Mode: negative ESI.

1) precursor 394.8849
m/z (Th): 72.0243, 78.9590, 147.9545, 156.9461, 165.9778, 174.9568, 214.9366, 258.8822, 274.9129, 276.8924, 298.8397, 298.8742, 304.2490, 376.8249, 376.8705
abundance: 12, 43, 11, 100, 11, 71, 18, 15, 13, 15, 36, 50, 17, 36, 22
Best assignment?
Likely inorganic or metal-containing ion. The spectrum may be mixed. Retention 14.2 min. Energy setting: 40.

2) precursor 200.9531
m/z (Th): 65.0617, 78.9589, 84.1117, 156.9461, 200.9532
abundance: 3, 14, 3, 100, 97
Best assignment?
Likely inorganic or metal-containing ion. Retention 14.1 min. Energy setting: 40.

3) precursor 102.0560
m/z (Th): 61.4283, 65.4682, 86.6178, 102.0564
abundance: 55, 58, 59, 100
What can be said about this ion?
Ion formula C4H8NO2-; adduct and structure open. A better scan would help confirm this. Much of the strong signal is not assigned to this ion. Retention 14.1 min. Energy setting: 40.

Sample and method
Mass spectrometer: Thermo Q Exactive HF-X Orbitrap
Method: negative ion data-dependent MS/MS
Run type: pooled QC
Run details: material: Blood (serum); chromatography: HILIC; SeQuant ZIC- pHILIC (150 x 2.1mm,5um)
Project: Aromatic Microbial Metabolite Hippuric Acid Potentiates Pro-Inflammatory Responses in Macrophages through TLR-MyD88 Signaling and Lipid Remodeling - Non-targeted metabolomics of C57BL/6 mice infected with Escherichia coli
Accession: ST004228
